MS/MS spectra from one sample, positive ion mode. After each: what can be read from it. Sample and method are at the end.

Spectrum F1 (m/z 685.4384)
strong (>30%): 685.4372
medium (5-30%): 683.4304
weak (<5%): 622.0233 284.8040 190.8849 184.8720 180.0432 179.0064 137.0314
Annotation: Composition C42H63NaO4P+; not identified further. Another ion of the same compound would help confirm this. Observed at 7.1 min.

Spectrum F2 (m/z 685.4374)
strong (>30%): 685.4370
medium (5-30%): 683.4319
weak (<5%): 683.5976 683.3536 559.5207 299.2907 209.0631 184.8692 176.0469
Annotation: Ion formula probably C42H63NaO4P+. Another ion of the same compound would help confirm this. Observed at 8.4 min.

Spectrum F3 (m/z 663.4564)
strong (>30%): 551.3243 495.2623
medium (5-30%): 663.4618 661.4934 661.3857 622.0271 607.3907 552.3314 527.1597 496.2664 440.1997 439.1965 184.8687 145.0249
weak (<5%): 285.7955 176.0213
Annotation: Ion formula probably C42H64O4P+. This spectrum alone may not be enough to confirm it. Observed at 6.7 min.

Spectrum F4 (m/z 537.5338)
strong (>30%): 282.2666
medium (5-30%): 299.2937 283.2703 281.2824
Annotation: Formula candidates: C34H69N2O2+ (71% of fragment height). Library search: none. Observed at 7.0 min.

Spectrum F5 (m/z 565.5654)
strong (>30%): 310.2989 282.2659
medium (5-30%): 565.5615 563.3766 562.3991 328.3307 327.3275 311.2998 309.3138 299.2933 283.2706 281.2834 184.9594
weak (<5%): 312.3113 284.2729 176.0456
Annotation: Formula candidates: C36H73N2O2+ (53% of fragment height). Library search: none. Observed at 8.0 min.

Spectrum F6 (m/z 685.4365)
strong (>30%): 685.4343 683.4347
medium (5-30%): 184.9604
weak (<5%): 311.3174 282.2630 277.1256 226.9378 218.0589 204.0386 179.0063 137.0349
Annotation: Ion formula probably C42H63NaO4P+. Another ion of the same compound would help confirm this. Observed at 8.4 min.

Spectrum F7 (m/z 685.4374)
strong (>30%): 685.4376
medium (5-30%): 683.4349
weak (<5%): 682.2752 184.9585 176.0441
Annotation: Composition C42H63NaO4P+; not identified further. Another ion of the same compound would help confirm this. Observed at 8.4 min.

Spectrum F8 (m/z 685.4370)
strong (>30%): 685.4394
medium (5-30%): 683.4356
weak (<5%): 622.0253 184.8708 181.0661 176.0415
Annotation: Composition C42H63NaO4P+; not identified further. Another ion of the same compound would help confirm this. Observed at 6.6 min.

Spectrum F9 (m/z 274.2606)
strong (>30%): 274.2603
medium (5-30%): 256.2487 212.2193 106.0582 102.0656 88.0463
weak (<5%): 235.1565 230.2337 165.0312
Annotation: Precursor loses H2O to 256.2487. Formula: undetermined. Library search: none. Observed at 4.3 min.

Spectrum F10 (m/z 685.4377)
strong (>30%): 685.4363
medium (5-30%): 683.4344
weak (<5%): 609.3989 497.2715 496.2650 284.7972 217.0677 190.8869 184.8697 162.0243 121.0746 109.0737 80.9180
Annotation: Composition C42H63NaO4P+; not identified further. Another ion of the same compound would help confirm this. Observed at 7.1 min.

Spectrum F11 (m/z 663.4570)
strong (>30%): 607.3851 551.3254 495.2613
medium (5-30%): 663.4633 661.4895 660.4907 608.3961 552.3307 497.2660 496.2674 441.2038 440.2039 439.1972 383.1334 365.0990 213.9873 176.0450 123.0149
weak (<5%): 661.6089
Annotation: Composition C42H64O4P+; not identified further. This scan alone may not settle the call. Observed at 8.5 min.

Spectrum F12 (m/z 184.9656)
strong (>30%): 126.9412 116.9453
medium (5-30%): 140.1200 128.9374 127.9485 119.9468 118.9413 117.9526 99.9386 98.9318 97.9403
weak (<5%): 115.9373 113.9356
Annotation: Reads as inorganic or metal-containing ion. Observed at 9.5 min.

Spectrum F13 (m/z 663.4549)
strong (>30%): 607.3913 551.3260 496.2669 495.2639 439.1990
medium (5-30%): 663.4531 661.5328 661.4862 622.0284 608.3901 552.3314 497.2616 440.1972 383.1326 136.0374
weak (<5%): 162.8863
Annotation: Ion formula probably C42H64O4P+. This spectrum alone may not be enough to confirm it. Observed at 7.2 min.
Peaks:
- 495.2639: C30H40O4P+ (C12H24 lost)
- 551.3260: C34H48O4P+ (C8H16 lost)
- 607.3913: C38H56O4P+ (C4H8 lost)
- 663.4531: precursor

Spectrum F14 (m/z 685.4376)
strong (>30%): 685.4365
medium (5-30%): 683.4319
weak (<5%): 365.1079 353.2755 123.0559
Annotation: Composition C42H63NaO4P+; not identified further. Another ion of the same compound would help confirm this. Observed at 6.6 min.

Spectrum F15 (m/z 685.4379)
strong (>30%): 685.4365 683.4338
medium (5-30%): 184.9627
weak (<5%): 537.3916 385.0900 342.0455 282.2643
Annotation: Ion formula probably C42H63NaO4P+. Another ion of the same compound would help confirm this. Observed at 8.3 min.

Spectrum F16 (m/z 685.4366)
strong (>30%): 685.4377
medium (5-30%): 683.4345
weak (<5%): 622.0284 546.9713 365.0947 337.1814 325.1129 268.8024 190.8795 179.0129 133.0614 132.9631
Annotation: Composition C42H63NaO4P+; not identified further. Another ion of the same compound would help confirm this. Observed at 6.7 min.

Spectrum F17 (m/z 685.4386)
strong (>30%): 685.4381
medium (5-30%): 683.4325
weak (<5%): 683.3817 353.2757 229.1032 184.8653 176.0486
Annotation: Composition C42H63NaO4P+; not identified further. Another ion of the same compound would help confirm this. Observed at 6.7 min.

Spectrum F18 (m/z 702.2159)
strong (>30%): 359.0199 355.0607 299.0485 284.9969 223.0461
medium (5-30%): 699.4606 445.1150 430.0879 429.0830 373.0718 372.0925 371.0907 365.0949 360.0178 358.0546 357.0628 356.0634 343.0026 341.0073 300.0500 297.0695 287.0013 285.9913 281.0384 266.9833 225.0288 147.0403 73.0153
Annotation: Formula candidates: C32H36N3O15+ (100% of fragment height). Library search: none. Observed at 7.0 min.

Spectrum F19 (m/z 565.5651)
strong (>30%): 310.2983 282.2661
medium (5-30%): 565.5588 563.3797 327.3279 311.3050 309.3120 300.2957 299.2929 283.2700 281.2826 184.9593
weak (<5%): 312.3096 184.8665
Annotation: Formula candidates: C36H73N2O2+ (50% of fragment height). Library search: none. Observed at 8.0 min.

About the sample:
Acquired on: impact HD
Sample metadata: run type: blank; method: C18 reversed phase, positive ESI, Q-TOF (impact HD)
Dataset: Amycolatopsis sp AA4 - small dataset
